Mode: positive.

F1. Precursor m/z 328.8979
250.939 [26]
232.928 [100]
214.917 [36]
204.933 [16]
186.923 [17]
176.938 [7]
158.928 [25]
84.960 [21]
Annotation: Reads as inorganic or metal-containing ion. (p = 0.80).

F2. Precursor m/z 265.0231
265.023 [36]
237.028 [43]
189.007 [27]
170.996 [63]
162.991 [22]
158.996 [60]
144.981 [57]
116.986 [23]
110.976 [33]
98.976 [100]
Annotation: Probably not a sample metabolite as such: calcium adduct ion, CaC7H13O8+. (p = 0.97).

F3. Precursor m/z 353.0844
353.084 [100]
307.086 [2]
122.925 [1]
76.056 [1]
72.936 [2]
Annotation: The ion is C9H22O12P+. This ion alone may not settle the call.

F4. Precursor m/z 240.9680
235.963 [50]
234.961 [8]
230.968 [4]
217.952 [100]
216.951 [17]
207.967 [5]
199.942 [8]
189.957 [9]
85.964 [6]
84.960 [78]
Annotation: Reads as inorganic or metal-containing ion. (p = 0.80).

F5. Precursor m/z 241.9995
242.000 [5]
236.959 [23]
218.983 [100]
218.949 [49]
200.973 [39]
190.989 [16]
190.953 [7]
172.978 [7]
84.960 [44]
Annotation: Reads as inorganic or metal-containing ion. (p = 0.80).

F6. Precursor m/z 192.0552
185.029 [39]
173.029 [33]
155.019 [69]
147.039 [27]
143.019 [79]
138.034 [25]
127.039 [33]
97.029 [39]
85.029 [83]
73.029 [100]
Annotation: Small ions: 97.029 C5H5O2+, 85.029 C4H5O2+.

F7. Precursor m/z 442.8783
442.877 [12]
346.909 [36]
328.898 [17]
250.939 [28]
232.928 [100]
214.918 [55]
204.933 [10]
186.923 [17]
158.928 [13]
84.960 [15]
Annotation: Reads as inorganic or metal-containing ion. (p = 0.80).

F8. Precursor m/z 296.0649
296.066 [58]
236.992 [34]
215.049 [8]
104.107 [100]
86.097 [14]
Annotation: Precursor loses C3H9N to 236.992. Small ions: 104.107 C5H14NO+, 86.097 C5H12N+.

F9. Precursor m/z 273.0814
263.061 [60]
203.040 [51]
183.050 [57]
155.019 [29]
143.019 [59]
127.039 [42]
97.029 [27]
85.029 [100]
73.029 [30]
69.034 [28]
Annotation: Small ions: 97.029 C5H5O2+, 85.029 C4H5O2+.

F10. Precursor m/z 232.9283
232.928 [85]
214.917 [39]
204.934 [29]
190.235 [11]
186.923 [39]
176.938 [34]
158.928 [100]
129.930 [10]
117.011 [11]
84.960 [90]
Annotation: Reads as inorganic or metal-containing ion. (p = 0.80).

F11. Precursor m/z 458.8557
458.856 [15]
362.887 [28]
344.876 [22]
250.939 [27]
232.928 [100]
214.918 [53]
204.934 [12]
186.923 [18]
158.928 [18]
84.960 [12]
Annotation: Reads as inorganic or metal-containing ion. (p = 0.80).

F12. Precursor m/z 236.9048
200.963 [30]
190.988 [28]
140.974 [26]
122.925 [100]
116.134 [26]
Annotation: Reads as inorganic or metal-containing ion. (p = 0.65).

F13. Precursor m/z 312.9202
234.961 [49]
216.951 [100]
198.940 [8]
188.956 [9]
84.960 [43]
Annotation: Reads as inorganic or metal-containing ion. (p = 0.80).

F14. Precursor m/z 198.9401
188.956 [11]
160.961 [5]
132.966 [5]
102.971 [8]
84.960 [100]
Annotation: Reads as inorganic or metal-containing ion. (p = 0.80).

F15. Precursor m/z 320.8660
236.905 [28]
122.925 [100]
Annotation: Reads as inorganic or metal-containing ion. (p = 0.65).

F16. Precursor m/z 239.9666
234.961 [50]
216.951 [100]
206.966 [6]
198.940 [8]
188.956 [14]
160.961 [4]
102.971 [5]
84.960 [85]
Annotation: Reads as inorganic or metal-containing ion. (p = 0.80).

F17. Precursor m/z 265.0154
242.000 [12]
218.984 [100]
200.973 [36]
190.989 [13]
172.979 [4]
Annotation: Reads as metal adduct ion. (p = 0.66).

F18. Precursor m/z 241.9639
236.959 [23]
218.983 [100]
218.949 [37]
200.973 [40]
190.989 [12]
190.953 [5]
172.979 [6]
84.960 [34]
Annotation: Reads as inorganic or metal-containing ion. (p = 0.80).

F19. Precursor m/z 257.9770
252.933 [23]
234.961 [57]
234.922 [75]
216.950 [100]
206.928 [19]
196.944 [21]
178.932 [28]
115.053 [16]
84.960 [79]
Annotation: Reads as inorganic or metal-containing ion. (p = 0.80).

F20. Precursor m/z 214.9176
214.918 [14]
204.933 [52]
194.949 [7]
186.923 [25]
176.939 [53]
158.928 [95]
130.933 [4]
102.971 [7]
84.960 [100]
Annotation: Reads as inorganic or metal-containing ion. (p = 0.80).

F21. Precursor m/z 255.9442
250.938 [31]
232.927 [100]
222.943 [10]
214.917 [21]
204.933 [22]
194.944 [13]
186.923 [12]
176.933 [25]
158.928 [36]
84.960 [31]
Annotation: Reads as inorganic or metal-containing ion. (p = 0.80).

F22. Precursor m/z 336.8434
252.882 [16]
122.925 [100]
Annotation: Reads as inorganic or metal-containing ion. (p = 0.80).

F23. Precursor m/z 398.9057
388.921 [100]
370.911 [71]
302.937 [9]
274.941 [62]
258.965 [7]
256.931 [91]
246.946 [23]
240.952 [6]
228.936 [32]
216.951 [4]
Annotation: Reads as inorganic or metal-containing ion. (p = 0.80).

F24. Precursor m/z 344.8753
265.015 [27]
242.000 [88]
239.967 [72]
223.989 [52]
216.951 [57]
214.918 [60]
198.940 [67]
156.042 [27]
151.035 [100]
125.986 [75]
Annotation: Reads as inorganic or metal-containing ion. (p = 0.65).

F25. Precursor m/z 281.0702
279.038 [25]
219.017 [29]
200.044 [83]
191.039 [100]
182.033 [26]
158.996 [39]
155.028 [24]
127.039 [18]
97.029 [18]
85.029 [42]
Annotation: Probably not a sample metabolite as such: calcium adduct ion, CaC12H17O5+. (p = 0.55).

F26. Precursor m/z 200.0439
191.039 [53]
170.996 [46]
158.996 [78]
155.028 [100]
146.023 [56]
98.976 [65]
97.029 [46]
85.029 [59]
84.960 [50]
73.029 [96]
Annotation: Small ions: 97.029 C5H5O2+.

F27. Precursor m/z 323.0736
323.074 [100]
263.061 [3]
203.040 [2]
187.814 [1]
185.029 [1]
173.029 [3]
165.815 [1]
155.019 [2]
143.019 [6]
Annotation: Formula candidates: C8H20O11P+ 0.41.

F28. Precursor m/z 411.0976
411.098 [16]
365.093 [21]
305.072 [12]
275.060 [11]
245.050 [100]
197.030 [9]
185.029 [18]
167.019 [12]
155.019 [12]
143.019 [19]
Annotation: Formula candidates: C16H19N4O7S+ 0.09. Precursor loses CH2O2 to 365.093.

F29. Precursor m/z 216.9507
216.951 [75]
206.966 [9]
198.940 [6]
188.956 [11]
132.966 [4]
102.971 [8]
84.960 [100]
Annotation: Reads as inorganic or metal-containing ion. (p = 0.80).

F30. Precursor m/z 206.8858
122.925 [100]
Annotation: Reads as inorganic or metal-containing ion. (p = 0.65).
